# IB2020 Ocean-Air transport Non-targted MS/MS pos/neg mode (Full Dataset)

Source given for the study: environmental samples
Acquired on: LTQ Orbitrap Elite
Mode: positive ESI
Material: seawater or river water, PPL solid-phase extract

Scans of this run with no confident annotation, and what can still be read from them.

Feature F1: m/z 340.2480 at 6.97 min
50-100%: 251.200 [C16H27O2+ loss of C3H7NO2], 90.054 [C3H8NO2+]. 15-50%: 322.247, 233.190. 4-15%: 308.220 [C18H30NO3+ loss of CH4O], 280.227 [C17H30NO2+ loss of C2H4O2], 265.179 [C16H25O3+ loss of C3H9NO], 250.953, 233.071, 215.180, 203.139, 172.806, 167.144, 149.133 [C11H17+], 135.116 [C10H15+], 133.101 [C10H13+], 132.970, 123.117 [C9H15+], 122.097 [C8H12N+], 109.101 [C8H13+], 95.085 [C7H11+], 81.070 [C6H9+].
Identity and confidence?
Tentatively the lipid FA 16:2;O amide of alanine (C19H33NO4, [M+H]+).

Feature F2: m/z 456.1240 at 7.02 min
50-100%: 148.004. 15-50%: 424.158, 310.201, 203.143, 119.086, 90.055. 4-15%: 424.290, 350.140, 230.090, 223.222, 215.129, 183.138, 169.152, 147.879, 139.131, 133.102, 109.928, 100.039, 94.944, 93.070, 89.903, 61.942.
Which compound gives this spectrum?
By mass alone: 119.086 C9H11+, 100.039 C4H6NO2+, 93.070 C7H9+, 90.055 C3H8NO2+.

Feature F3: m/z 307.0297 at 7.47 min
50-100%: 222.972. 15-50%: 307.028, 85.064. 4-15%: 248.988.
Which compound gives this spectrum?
Ranked ion formulas (unconfirmed): C14H12ClN2O2S+ (score 0.89, explains 90%). The first would be C14H11ClN2O2S as [M+H]+. If C14H12ClN2O2S+: main product ions: 248.988 C11H6ClN2OS+, 222.972 C9H4ClN2OS+.

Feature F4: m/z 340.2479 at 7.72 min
50-100%: 90.054 [C3H8NO2+]. 15-50%: 280.226 [C17H30NO2+ loss of C2H4O2], 251.200 [C16H27O2+ loss of C3H7NO2]. 4-15%: 340.249 [C19H34NO4+ (precursor)], 322.239, 308.222 [C18H30NO3+ loss of CH4O], 233.189 [C16H25O+], 215.179 [C16H23+], 149.023 [C8H5O3+], 135.116 [C10H15+], 123.116 [C9H15+], 121.101 [C9H13+], 109.101 [C8H13+], 95.085 [C7H11+], 81.069 [C6H9+]. 0-4%: 187.132, 159.116, 149.132, 111.080.
Best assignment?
Tentatively the lipid FA 16:2;O amide of alanine (C19H33NO4, [M+H]+).

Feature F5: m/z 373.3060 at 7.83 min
50-100%: 270.242 [C16H32NO2+]. 15-50%: 355.227, 355.189, 341.174, 327.195, 313.179, 313.144, 245.954, 238.217, 187.096 [C9H15O4+], 129.054 [C6H9O3+]. 4-15%: 341.137, 337.178, 329.173, 327.231, 309.186, 295.169, 267.138, 123.081 [C8H11O+], 109.064 [C7H9O+], 97.065 [C6H9O+], 71.049 [C4H7O+].
What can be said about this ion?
Tentative composition C20H41N2O4+.

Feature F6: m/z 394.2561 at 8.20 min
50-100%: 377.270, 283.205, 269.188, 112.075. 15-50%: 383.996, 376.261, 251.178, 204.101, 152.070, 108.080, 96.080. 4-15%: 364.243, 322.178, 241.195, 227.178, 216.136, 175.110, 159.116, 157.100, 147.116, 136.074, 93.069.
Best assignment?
By mass alone: 159.116 C12H15+, 152.070 C8H10NO2+, 147.116 C11H15+, 112.075 C6H10NO+, 108.080 C7H10N+, 96.080 C6H10N+, 93.069 C7H9+.

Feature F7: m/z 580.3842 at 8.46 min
50-100%: 195.137 [C12H19O2+]. 15-50%: 187.096 [C9H15O4+], 177.127 [C12H17O+], 139.075 [C8H11O2+], 90.054 [C3H8NO2+]. 4-15%: 340.247 [C19H34NO4+], 322.239, 308.222, 280.224, 251.199 [C16H27O2+], 233.188 [C16H25O+], 223.133, 163.112 [C11H15O+], 155.070 [C8H11O3+]. 0-4%: 403.197, 215.180, 184.074, 159.117, 149.132, 129.055, 112.112, 81.070.
Which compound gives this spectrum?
Tentative composition C32H54NO8+.

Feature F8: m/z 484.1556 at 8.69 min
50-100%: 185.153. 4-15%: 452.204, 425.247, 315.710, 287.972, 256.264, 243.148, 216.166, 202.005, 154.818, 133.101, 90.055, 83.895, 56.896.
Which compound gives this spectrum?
Ranked ion formulas (unconfirmed): C26H28Cl2N3O2+ (score 0.12, explains 51%). By mass alone: 133.101 C10H13+, 90.055 C3H8NO2+.

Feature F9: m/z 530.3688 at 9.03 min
50-100%: 530.366 [C28H52NO8+ (precursor)], 90.054 [C3H8NO2+]. 15-50%: 340.247 [C19H34NO4+], 308.221 [C18H30NO3+], 280.226 [C17H30NO2+], 251.200 [C16H27O2+], 233.189 [C16H25O+]. 4-15%: 498.389, 322.236 [C19H32NO3+], 256.154 [C13H22NO4+], 215.179 [C16H23+], 184.072, 149.132 [C11H17+], 135.116 [C10H15+], 123.116 [C9H15+], 121.101 [C9H13+], 109.101 [C8H13+], 95.085 [C7H11+], 81.069 [C6H9+]. 0-4%: 432.348, 145.102, 104.107.
Annotation?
Tentative composition C28H52NO8+.

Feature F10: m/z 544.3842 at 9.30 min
50-100%: 90.054 [C3H8NO2+]. 15-50%: 340.247 [C19H34NO4+], 308.222 [C18H30NO3+], 280.226 [C17H30NO2+], 251.199 [C16H27O2+], 233.189 [C16H25O+]. 4-15%: 322.236 [C19H32NO3+], 256.153 [C13H22NO4+], 215.179 [C16H23+], 205.194 [C15H25+], 135.116 [C10H15+], 123.116 [C9H15+], 121.100 [C9H13+], 109.101 [C8H13+], 95.085 [C7H11+], 81.069 [C6H9+]. 0-4%: 284.324, 195.137, 159.117, 149.132.
Which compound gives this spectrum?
Likely formula C29H53NO8 ([M+H]+, ion C29H54NO8+).

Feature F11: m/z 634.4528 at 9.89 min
50-100%: 291.231 [C19H31O2+], 169.025, 133.085 [C6H13O3+], 124.999, 89.059 [C4H9O2+]. 15-50%: 247.205 [C17H27O+], 177.112 [C8H17O4+], 165.090 [C10H13O2+], 147.080 [C10H11O+], 121.064 [C8H9O+], 85.101 [C6H13+], 71.085 [C5H11+]. 4-15%: 257.078, 213.051, 209.117 [C12H17O3+], 170.029, 163.111 [C11H15O+], 149.095 [C10H13O+], 135.080 [C9H11O+], 107.070 [C4H11O3+], 87.044 [C4H7O2+], 57.070 [C4H9+].
Annotation?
[M+NH4]+ of C33H60O10; best candidate, uncertain: Nonoxynol-9, CCCCCCCCCc1ccc(OCCOCCOCCOCCOCCOCCOCCOCCOCCO)cc1. Likely class: Phenol ethers.
Possible structures for C33H60O10 [M+NH4]+ (probability): Nonoxynol-9, CCCCCCCCCc1ccc(OCCOCCOCCOCCOCCOCCOCCOCCOCCO)cc1: 58%; CCC(C)CCC(CC)c1ccc(OCCOCCOCCOCCOCCOCCOCCOCCOCCO)cc1: 6%; CCC(C)CC(C)(CC)c1ccc(OCCOCCOCCOCCOCCOCCOCCOCCOCCO)cc1: 5%; CCCCCCCCCc1ccccc1OCCOCCOCCOCCOCCOCCOCCOCCOCCO: 3%; not listed: 28%

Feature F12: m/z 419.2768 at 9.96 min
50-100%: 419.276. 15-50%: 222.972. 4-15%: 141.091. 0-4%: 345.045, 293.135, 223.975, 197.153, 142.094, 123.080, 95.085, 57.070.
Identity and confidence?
Composition C23H40NaO5+; not identified further. Another ion of the same compound would help confirm this.

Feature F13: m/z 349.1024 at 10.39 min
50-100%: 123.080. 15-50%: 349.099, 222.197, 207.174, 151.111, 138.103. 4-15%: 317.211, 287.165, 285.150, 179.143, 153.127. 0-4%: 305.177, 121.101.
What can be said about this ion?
By mass alone: 153.127 C10H17O+, 151.111 C10H15O+, 123.080 C8H11O+.

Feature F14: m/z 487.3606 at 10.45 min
50-100%: 487.361 [C25H52NaO7+ (precursor)]. 0-4%: 407.273, 367.280 [C20H40NaO4+], 319.114, 169.026, 149.096 [C10H13O+], 142.938, 133.086, 124.999, 95.085 [C7H11+], 89.059, 85.101 [C6H13+], 71.085 [C5H11+].
What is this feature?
Likely formula C25H52O7 ([M+Na]+, ion C25H52NaO7+). Likely class: Organooxygen compounds. Another ion of the same compound would help confirm this.

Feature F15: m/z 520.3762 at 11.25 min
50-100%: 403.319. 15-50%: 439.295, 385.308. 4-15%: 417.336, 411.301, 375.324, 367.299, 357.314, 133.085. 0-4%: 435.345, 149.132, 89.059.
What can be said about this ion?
Ranked ion formulas (unconfirmed): C27H55NO6P+ (score 0.78, explains 94%). The first would be C27H54NO6P as [M+H]+. If C27H55NO6P+: peaks explained: 439.295 C25H44O4P+, 411.301 C24H44O3P+, 403.319 C26H43O3+, 385.308 C26H41O2+, 375.324 C25H43O2+, 367.299 C26H39O+, 357.314 C25H41O+.
